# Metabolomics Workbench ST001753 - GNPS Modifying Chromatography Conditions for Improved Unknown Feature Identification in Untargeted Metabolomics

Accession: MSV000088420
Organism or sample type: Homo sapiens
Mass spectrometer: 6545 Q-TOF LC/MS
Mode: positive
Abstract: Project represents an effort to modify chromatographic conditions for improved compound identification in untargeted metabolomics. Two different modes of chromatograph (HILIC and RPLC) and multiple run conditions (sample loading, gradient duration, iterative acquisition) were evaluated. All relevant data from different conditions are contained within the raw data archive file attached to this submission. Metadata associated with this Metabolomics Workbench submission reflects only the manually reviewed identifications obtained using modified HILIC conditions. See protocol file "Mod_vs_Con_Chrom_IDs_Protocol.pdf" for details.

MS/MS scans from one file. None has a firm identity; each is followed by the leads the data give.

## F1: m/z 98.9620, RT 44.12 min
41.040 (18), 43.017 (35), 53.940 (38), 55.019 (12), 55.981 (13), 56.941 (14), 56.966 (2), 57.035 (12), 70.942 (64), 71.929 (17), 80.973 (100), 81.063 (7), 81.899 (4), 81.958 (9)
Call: Likely inorganic or metal-containing ion. (p = 0.80)

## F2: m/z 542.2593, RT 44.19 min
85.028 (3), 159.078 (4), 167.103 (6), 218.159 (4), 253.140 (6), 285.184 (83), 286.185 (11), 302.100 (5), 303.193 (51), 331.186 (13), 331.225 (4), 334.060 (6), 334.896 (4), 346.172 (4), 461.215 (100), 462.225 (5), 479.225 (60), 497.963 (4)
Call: Best ion formula, uncertain: C26H40NO11+. (p = 0.60).
Peak assignments: m/z 285.184 C19H25O2+; m/z 461.215 C25H33O8+ (CH7NO3 lost); m/z 479.225 C25H35O9+ (CH5NO2 lost)

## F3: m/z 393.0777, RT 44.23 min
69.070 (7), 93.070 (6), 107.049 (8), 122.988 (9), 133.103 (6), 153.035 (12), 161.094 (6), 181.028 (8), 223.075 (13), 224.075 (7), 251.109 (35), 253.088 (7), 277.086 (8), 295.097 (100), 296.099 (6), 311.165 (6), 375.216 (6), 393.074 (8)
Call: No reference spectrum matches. No confident formula. Small ions: 107.049 C7H7O+, 93.070 C7H9+, 69.070 C5H9+.

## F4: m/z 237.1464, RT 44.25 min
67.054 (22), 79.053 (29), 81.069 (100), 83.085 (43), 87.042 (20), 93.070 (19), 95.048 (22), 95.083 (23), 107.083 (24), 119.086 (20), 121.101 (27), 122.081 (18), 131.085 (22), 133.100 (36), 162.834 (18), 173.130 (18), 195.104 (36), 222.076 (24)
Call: Best ion formula, uncertain: C12H22NaO3+. This spectrum alone may not be enough to confirm it. (p = 0.62).
Peak assignments: m/z 67.054 C5H7+; m/z 81.069 C6H9+; m/z 83.085 C6H11+; m/z 93.070 C7H9+; m/z 119.086 C9H11+; m/z 121.101 C9H13+; m/z 131.085 C10H11+; m/z 133.100 C10H13+

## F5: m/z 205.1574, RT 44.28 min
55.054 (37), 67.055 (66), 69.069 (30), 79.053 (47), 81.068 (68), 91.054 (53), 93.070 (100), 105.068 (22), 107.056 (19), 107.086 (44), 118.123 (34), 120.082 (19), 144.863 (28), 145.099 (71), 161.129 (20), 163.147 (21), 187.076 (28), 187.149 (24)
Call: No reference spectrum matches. No confident formula. Precursor loses C2H2O to 163.147. Small ions: 163.147 C12H19+, 93.070 C7H9+, 91.054 C7H7+, 69.069 C5H9+, 67.055 C5H7+, 55.054 C4H7+.

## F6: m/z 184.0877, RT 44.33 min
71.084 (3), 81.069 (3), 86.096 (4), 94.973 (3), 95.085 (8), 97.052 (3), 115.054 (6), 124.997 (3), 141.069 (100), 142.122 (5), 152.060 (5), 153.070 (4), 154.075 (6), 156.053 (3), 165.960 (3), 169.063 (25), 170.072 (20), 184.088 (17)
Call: Likely formula C11H9N3 ([M+H]+, ion C11H10N3+).

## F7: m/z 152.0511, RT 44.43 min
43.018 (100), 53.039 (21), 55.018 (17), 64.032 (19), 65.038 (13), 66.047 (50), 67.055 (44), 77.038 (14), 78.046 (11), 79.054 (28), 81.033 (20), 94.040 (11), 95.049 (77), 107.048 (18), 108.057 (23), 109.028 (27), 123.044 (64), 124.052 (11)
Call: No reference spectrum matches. No confident formula. Small ions: 79.054 C6H7+, 77.038 C6H5+, 65.038 C5H5+, 43.018 C2H3O+.

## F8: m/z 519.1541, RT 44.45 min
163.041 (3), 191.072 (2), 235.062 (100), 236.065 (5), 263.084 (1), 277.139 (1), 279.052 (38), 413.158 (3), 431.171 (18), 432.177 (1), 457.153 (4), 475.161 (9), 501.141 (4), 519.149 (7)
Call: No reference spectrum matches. Tentative formulas, best first: C23H27N4O8S+ (score 0.33, explains 92%).

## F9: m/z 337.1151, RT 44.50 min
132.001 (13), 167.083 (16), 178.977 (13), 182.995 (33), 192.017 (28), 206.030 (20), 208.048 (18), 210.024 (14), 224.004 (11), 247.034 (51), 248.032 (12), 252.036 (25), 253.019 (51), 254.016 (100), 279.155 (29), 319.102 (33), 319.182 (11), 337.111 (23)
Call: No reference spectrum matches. No confident formula.

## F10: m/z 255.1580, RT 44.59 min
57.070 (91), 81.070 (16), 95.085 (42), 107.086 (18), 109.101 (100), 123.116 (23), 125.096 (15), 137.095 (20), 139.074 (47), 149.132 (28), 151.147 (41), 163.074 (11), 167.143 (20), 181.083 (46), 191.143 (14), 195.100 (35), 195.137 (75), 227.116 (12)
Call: Likely formula C14H22O4 ([M+H]+, ion C14H23O4+). (p = 0.84).
Peak assignments: m/z 57.070 C4H9+; m/z 81.070 C6H9+; m/z 95.085 C7H11+; m/z 107.086 C8H11+; m/z 109.101 C8H13+; m/z 123.116 C9H15+; m/z 125.096 C8H13O+; m/z 137.095 C9H13O+; m/z 139.074 C8H11O2+; m/z 149.132 C11H17+; m/z 151.147 C11H19+; m/z 167.143 C11H19O+ (C3H4O3 lost); m/z 191.143 C13H19O+ (CH2O2 + H2O lost); m/z 195.137 C12H19O2+ (C2H4O2 lost)

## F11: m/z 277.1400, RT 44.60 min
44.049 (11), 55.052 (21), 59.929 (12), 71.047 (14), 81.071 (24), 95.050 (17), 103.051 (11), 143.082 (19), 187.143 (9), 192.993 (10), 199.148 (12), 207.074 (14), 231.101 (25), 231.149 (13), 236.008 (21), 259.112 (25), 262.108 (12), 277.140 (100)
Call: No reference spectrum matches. No confident formula. Small ions: 44.049 C2H6N+.

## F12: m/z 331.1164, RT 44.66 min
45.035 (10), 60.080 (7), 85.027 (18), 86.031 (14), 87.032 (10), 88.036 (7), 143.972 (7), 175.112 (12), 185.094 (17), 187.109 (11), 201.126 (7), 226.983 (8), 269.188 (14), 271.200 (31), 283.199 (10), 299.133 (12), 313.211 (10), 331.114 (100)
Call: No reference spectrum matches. No confident formula. Small ions: 60.080 C3H10N+.

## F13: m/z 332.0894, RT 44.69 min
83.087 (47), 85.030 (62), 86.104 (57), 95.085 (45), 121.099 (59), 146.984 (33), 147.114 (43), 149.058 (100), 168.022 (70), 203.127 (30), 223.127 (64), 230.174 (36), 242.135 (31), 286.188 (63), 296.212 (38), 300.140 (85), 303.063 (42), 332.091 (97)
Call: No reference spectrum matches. No confident formula. Small ions: 95.085 C7H11+.

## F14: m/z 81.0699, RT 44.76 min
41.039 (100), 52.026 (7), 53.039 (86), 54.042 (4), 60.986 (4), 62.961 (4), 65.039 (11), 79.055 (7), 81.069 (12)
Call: Possibly a dimer of the ion at 41.039. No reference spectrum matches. No confident formula. Precursor loses C2H4 to 53.039. Small ions: 79.055 C6H7+, 41.039 C3H5+.

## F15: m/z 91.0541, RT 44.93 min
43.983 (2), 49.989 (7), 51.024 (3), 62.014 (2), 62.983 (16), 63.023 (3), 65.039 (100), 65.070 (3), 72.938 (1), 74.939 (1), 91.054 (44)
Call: Best ion formula, uncertain: C7H7+. This spectrum alone may not be enough to confirm it. (p = 0.83).
Peak assignments: m/z 65.039 C5H5+ (C2H2 lost); m/z 91.054 precursor

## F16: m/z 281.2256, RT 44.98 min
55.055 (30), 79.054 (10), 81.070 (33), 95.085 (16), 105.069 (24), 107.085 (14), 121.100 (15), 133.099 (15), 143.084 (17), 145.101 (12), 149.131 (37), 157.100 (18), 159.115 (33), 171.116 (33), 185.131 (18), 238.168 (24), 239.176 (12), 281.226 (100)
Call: The ion is C21H29+. This scan alone may not settle the call.

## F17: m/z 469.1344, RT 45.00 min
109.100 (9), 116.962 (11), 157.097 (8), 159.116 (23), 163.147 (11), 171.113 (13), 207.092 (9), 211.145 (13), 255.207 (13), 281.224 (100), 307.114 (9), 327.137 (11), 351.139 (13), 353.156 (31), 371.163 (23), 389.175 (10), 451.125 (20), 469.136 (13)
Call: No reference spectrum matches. No confident formula. Precursor loses H2O to 451.125. Small ions: 163.147 C12H19+, 159.116 C12H15+, 157.097 C7H13N2O2+.

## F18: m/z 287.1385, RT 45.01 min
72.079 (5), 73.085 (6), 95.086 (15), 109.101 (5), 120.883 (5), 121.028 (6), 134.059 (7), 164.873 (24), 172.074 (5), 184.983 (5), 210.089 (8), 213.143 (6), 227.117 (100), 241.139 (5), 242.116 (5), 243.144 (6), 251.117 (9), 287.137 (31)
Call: Likely formula C16H18N2O3 ([M+H]+, ion C16H19N2O3+). (p = 0.85).
Peak assignments: m/z 109.101 C8H13+; m/z 121.028 C7H5O2+; m/z 134.059 C8H8NO+; m/z 172.074 C11H10NO+; m/z 227.117 C14H15N2O+ (C2H4O2 lost); m/z 251.117 C16H15N2O+ (2 H2O lost); m/z 287.137 precursor

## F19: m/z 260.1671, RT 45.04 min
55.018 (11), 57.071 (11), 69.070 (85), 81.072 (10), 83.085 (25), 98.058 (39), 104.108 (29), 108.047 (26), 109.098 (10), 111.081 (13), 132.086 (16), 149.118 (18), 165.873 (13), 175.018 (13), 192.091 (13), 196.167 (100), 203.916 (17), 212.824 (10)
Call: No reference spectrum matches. No confident formula. Small ions: 83.085 C6H11+, 69.070 C5H9+, 55.018 C3H3O+.

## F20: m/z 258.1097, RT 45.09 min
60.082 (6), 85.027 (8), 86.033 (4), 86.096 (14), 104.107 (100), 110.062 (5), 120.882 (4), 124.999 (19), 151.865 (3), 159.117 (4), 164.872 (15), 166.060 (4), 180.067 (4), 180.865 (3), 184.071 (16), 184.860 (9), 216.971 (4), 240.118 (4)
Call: Best ion formula, uncertain: C8H21NO6P+. This scan alone may not settle the call. (p = 0.87).
Peak assignments: m/z 60.082 C3H10N+; m/z 85.027 C4H5O2+; m/z 86.096 C5H12N+; m/z 104.107 C5H14NO+; m/z 124.999 C2H6O4P+

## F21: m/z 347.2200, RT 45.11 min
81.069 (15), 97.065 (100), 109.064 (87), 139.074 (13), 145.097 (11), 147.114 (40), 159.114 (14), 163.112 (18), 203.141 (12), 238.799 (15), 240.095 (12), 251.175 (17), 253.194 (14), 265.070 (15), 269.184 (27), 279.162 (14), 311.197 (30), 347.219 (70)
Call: Best ion formula, uncertain: C21H31O4+. Class: Steroids and steroid derivatives. (p = 0.88).
Peak assignments: m/z 81.069 C6H9+; m/z 97.065 C6H9O+; m/z 109.064 C7H9O+; m/z 139.074 C8H11O2+; m/z 163.112 C11H15O+; m/z 253.194 C19H25+ (C2H6O4 lost); m/z 347.219 precursor
Candidates for C21H30O4 [M+H]+, with the chance of each: 21-Deoxycortisol, CC(=O)C1(O)CCC2C3CCC4=CC(=O)CCC4(C)C3C(O)CC21C: 6%; CC12CCC(=O)C=C1CCC1C2CCC2(C)C(O)CC(CC(=O)O)C12: 5%; Algestone, CC(=O)C1(O)C(O)CC2C3CCC4=CC(=O)CCC4(C)C3CCC21C: 4%; not listed: 85%

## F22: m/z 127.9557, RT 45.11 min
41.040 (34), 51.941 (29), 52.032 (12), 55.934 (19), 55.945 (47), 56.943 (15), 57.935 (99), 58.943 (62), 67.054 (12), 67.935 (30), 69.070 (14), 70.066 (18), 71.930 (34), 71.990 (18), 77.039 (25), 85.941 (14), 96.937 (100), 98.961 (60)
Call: Likely inorganic or metal-containing ion. (p = 0.80)

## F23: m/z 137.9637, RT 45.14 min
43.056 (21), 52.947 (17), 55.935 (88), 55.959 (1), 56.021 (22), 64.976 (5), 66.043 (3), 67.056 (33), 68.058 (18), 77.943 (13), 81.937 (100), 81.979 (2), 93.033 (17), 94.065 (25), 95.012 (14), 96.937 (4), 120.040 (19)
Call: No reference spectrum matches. No confident formula. Precursor loses C2H4O2 to 77.943.

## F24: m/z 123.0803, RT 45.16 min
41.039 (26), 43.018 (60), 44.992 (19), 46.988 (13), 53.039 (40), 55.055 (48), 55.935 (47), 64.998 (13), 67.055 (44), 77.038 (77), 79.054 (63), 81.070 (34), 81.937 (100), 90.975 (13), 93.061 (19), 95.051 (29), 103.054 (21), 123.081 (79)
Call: Likely formula C8H10O ([M+H]+, ion C8H11O+).

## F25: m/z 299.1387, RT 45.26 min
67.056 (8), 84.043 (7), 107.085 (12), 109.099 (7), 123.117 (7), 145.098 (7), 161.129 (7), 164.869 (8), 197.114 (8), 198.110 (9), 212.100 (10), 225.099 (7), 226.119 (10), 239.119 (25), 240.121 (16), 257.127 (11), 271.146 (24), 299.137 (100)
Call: Best ion formula, uncertain: C17H19N2O3+. This spectrum alone may not be enough to confirm it.
